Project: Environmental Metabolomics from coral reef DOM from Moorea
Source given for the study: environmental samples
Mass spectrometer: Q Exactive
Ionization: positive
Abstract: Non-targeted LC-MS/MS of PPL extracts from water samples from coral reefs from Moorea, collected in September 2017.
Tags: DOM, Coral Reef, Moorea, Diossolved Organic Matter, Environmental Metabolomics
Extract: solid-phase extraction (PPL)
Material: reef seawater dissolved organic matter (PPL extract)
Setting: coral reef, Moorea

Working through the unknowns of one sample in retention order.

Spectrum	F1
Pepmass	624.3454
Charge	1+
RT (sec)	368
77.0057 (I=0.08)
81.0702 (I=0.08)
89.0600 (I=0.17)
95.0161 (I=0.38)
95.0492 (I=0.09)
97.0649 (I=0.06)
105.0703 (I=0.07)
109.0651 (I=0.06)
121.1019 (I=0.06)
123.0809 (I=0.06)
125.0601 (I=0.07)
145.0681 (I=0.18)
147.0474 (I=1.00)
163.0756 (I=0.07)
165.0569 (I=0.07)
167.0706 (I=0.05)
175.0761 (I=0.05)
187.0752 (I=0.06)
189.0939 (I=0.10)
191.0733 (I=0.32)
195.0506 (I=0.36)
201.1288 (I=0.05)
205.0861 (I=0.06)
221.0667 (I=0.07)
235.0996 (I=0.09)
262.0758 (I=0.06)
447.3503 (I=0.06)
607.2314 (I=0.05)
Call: Small ions: 167.0706 C9H11O3+, 125.0601 C7H9O2+, 123.0809 C8H11O+, 109.0651 C7H9O+, 105.0703 C8H9+, 97.0649 C6H9O+, 95.0492 C6H7O+, 89.0600 C4H9O2+, 81.0702 C6H9+. Formula: undetermined. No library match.

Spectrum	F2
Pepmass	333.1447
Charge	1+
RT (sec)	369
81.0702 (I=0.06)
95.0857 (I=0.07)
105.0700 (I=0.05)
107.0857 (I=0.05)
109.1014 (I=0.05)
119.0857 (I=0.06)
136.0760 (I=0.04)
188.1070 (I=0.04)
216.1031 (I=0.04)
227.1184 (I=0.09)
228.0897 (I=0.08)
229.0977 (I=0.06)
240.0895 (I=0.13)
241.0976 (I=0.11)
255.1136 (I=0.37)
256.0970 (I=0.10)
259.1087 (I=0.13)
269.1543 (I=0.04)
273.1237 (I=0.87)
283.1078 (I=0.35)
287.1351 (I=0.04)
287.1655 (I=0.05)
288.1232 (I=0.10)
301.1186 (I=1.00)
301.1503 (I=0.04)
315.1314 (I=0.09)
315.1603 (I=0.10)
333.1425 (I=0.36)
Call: Small ions: 119.0857 C9H11+, 109.1014 C8H13+, 95.0857 C7H11+, 81.0702 C6H9+. Formula: undetermined. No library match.

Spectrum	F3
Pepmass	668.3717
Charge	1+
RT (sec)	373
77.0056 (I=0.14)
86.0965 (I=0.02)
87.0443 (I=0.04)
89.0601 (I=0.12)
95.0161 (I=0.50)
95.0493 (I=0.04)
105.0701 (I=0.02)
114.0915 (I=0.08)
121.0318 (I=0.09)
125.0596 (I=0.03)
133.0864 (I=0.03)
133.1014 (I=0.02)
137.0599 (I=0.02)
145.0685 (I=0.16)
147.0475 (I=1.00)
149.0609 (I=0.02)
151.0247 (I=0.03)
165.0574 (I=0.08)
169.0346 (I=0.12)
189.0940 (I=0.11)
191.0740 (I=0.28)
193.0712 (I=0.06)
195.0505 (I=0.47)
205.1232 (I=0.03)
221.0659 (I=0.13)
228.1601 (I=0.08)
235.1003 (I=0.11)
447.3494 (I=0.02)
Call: Small ions: 114.0915 C6H12NO+, 89.0601 C4H9O2+. Formula: undetermined. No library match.

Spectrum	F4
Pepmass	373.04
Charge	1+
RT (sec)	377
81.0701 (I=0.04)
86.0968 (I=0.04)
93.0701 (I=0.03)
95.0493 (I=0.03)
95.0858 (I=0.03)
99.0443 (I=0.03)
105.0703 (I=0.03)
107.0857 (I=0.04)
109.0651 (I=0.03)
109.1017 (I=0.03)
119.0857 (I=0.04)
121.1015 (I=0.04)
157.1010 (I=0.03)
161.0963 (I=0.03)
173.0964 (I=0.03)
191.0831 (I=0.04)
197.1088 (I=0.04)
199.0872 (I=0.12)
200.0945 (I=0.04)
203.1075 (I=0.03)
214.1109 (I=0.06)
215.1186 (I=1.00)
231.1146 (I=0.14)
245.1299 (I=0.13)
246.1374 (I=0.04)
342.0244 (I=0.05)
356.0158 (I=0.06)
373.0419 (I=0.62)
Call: Formula: undetermined. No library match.

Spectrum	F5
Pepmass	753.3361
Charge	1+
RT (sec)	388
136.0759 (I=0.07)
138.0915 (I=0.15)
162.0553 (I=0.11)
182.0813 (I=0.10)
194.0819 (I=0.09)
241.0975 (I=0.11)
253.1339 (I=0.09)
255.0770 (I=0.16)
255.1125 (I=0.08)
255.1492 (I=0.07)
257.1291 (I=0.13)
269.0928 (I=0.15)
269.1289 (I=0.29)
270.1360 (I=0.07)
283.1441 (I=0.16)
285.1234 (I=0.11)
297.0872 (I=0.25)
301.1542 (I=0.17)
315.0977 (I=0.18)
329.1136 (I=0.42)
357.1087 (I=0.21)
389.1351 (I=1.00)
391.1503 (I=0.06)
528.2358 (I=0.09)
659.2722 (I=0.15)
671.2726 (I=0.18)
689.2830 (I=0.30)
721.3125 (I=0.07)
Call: Small ions: 138.0915 C8H12NO+, 136.0759 C8H10NO+. Formula: undetermined. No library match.

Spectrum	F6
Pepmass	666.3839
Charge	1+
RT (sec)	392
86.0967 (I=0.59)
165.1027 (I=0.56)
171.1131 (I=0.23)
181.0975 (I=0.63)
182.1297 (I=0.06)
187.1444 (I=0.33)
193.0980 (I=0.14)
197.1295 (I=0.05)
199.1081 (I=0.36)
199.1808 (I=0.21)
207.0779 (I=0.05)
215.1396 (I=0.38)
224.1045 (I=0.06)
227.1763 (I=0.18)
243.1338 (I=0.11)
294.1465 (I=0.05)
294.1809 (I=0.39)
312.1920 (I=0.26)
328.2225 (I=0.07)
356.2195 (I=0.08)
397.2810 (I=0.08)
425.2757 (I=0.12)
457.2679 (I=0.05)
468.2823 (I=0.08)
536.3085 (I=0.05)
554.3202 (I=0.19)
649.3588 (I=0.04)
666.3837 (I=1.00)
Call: Small ions: 171.1131 C8H15N2O2+, 165.1027 C9H13N2O+, 86.0967 C5H12N+. Formula: undetermined. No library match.

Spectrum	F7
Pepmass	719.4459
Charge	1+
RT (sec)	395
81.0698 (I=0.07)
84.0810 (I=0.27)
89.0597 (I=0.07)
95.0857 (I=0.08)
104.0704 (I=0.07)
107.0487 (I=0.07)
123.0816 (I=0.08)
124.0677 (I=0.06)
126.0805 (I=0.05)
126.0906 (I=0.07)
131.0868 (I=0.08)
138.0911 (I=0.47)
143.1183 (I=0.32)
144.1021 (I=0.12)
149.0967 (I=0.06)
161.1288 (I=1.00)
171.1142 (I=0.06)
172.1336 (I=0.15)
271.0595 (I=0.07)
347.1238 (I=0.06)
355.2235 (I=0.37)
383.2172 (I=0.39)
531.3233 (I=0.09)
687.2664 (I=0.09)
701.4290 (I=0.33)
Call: Small ions: 172.1336 C9H18NO2+, 161.1288 C7H17N2O2+, 149.0967 C10H13O+, 144.1021 C7H14NO2+, 143.1183 C7H15N2O+, 138.0911 C8H12NO+, 104.0704 C4H10NO2+, 95.0857 C7H11+, 89.0597 C4H9O2+, 84.0810 C5H10N+, 81.0698 C6H9+. Formula: undetermined. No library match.

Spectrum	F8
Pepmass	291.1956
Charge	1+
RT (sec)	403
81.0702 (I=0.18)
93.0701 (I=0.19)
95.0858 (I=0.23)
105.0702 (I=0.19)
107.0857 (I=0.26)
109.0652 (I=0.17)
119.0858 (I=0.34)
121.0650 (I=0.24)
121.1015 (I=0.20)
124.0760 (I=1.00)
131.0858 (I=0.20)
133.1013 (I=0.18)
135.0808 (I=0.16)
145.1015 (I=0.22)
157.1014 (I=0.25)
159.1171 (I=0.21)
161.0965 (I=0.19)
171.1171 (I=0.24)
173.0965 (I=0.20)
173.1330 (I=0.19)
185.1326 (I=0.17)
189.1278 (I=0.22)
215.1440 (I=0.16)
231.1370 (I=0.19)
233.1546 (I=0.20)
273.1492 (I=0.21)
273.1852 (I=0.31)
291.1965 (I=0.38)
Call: Small ions: 173.1330 C13H17+, 171.1171 C13H15+, 159.1171 C12H15+, 157.1014 C12H13+, 145.1015 C11H13+, 135.0808 C9H11O+, 133.1013 C10H13+, 131.0858 C10H11+, 121.1015 C9H13+, 121.0650 C8H9O+, 119.0858 C9H11+, 109.0652 C7H9O+, 107.0857 C8H11+, 105.0702 C8H9+, 95.0858 C7H11+, 93.0701 C7H9+, 81.0702 C6H9+. Formula: undetermined. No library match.

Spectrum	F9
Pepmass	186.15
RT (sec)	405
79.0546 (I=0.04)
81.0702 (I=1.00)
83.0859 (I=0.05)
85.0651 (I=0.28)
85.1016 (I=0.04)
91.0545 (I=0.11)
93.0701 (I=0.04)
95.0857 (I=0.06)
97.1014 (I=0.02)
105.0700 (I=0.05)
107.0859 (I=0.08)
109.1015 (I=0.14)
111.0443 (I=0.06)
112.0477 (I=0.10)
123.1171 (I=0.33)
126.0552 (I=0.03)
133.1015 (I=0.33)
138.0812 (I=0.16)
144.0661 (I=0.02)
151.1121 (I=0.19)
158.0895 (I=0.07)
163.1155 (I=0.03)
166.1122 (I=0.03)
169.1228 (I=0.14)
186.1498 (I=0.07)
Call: Small ions: 169.1228 C10H17O2+, 123.1171 C9H15+, 109.1015 C8H13+, 95.0857 C7H11+, 85.0651 C5H9O+, 83.0859 C6H11+, 81.0702 C6H9+. Formula: undetermined. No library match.

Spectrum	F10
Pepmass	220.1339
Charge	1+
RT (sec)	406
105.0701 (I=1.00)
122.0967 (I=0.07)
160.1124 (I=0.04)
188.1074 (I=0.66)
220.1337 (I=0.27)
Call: Small ions: 122.0967 C8H12N+, 105.0701 C8H9+. Formula: undetermined. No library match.

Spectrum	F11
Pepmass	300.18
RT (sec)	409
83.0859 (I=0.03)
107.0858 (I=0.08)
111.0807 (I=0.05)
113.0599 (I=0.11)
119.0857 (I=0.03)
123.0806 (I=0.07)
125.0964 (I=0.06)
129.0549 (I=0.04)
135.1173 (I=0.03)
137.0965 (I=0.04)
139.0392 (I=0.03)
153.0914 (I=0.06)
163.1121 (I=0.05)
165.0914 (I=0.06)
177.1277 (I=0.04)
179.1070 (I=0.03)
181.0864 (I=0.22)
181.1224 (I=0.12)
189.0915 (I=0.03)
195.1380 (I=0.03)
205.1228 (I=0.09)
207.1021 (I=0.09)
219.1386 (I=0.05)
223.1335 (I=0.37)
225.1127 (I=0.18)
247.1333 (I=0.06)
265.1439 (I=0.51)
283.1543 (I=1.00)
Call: Small ions: 165.0914 C10H13O2+, 153.0914 C9H13O2+, 125.0964 C8H13O+, 123.0806 C8H11O+, 113.0599 C6H9O2+, 111.0807 C7H11O+, 107.0858 C8H11+. Formula: undetermined. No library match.

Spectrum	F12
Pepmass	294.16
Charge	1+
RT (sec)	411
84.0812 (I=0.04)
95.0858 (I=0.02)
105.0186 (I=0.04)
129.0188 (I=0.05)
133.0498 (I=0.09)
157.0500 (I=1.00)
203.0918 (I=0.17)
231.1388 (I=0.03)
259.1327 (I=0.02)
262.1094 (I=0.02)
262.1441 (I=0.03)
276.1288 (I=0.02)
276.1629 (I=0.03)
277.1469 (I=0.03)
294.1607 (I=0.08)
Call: Formula: undetermined. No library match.

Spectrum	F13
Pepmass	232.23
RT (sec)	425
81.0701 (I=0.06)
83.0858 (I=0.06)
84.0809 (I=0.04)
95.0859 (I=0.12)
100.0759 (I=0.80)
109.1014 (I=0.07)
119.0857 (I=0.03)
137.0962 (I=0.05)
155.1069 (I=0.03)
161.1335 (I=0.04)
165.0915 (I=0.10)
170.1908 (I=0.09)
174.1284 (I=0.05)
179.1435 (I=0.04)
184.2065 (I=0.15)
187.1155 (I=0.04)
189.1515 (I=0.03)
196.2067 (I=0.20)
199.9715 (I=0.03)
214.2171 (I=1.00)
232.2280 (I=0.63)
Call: Formula: undetermined. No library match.

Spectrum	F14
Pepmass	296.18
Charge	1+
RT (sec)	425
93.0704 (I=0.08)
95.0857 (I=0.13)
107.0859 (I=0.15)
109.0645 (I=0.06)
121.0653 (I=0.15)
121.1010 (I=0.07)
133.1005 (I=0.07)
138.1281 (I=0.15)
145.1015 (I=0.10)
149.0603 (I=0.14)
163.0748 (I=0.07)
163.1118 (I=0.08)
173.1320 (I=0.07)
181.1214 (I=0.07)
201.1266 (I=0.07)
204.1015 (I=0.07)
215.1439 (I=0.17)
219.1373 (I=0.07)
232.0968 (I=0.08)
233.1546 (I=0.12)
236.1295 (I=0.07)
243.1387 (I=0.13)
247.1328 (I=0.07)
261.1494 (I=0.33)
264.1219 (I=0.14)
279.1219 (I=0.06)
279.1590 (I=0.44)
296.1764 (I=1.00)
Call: Small ions: 163.1118 C11H15O+, 145.1015 C11H13+, 138.1281 C9H16N+, 121.1010 C9H13+, 121.0653 C8H9O+, 107.0859 C8H11+, 95.0857 C7H11+, 93.0704 C7H9+. Formula: undetermined. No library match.

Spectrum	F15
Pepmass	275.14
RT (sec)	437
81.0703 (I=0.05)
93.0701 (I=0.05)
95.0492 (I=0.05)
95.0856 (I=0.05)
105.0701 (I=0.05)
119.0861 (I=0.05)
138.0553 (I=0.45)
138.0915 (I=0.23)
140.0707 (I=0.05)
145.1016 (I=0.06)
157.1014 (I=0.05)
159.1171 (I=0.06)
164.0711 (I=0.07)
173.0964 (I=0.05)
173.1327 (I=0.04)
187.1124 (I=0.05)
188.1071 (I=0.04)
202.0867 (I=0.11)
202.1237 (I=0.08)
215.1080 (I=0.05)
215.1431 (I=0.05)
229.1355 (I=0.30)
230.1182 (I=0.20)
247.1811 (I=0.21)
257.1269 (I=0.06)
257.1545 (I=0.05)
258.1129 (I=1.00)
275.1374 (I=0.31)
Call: Small ions: 159.1171 C12H15+, 157.1014 C12H13+, 145.1016 C11H13+, 138.0915 C8H12NO+, 138.0553 C7H8NO2+, 93.0701 C7H9+. Formula: undetermined. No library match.

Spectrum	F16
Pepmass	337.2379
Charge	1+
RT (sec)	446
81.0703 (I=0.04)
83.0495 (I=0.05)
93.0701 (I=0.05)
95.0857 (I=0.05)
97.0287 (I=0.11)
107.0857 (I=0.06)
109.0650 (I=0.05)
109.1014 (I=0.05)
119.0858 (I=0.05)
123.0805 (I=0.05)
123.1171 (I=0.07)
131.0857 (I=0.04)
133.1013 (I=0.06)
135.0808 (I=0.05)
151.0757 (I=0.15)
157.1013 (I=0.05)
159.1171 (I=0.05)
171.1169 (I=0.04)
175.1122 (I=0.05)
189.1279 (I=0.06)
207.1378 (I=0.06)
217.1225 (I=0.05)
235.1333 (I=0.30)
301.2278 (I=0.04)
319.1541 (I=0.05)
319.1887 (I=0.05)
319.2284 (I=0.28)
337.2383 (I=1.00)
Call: Small ions: 159.1171 C12H15+, 151.0757 C9H11O2+, 135.0808 C9H11O+, 133.1013 C10H13+, 131.0857 C10H11+, 123.1171 C9H15+, 123.0805 C8H11O+, 119.0858 C9H11+, 109.1014 C8H13+, 109.0650 C7H9O+, 107.0857 C8H11+, 97.0287 C5H5O2+, 95.0857 C7H11+, 93.0701 C7H9+, 83.0495 C5H7O+, 81.0703 C6H9+. Formula: undetermined. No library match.

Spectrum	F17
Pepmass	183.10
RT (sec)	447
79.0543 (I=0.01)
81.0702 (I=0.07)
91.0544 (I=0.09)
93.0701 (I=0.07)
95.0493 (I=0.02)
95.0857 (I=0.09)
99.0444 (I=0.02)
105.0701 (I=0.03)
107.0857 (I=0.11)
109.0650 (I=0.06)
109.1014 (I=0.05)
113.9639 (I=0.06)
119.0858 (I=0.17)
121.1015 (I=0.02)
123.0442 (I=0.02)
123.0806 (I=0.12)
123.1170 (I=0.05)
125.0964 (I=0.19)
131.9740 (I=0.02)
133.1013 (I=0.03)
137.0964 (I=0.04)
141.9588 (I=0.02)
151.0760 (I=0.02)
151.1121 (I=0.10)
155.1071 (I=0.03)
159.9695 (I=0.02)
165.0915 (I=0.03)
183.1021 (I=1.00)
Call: Small ions: 151.1121 C10H15O+, 137.0964 C9H13O+, 133.1013 C10H13+, 125.0964 C8H13O+, 123.1170 C9H15+, 123.0806 C8H11O+, 123.0442 C7H7O2+, 121.1015 C9H13+, 119.0858 C9H11+, 109.1014 C8H13+, 109.0650 C7H9O+, 107.0857 C8H11+, 105.0701 C8H9+, 99.0444 C5H7O2+, 95.0857 C7H11+, 95.0493 C6H7O+, 93.0701 C7H9+, 91.0544 C7H7+, 81.0702 C6H9+, 79.0543 C6H7+. Formula: undetermined. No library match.

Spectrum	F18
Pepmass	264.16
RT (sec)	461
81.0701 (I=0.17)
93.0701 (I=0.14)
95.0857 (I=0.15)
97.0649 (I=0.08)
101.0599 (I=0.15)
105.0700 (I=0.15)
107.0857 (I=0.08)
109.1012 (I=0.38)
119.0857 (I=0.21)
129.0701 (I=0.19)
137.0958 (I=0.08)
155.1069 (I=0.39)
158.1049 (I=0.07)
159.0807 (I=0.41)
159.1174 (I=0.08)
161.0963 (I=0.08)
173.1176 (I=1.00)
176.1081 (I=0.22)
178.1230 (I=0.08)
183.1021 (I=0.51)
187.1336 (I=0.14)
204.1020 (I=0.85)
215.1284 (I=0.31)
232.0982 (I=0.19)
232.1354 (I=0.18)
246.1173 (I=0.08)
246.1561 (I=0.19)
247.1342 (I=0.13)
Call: Small ions: 159.1174 C12H15+, 155.1069 C9H15O2+, 129.0701 C10H9+, 119.0857 C9H11+, 109.1012 C8H13+, 107.0857 C8H11+, 105.0700 C8H9+, 101.0599 C5H9O2+, 97.0649 C6H9O+, 95.0857 C7H11+, 93.0701 C7H9+, 81.0701 C6H9+. Formula: undetermined. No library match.

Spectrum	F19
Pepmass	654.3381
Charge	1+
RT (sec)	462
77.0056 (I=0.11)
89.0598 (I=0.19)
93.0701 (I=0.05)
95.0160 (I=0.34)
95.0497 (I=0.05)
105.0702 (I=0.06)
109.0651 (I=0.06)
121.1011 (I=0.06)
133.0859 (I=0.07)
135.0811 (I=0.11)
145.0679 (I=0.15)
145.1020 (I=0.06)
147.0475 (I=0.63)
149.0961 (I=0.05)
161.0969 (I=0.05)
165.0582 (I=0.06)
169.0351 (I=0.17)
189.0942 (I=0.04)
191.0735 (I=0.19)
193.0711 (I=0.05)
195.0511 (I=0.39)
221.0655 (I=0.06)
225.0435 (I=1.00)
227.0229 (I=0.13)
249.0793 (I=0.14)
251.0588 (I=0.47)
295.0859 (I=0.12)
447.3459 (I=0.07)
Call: Small ions: 135.0811 C9H11O+, 133.0859 C6H13O3+, 121.1011 C9H13+, 109.0651 C7H9O+, 105.0702 C8H9+, 93.0701 C7H9+, 89.0598 C4H9O2+. Formula: undetermined. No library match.
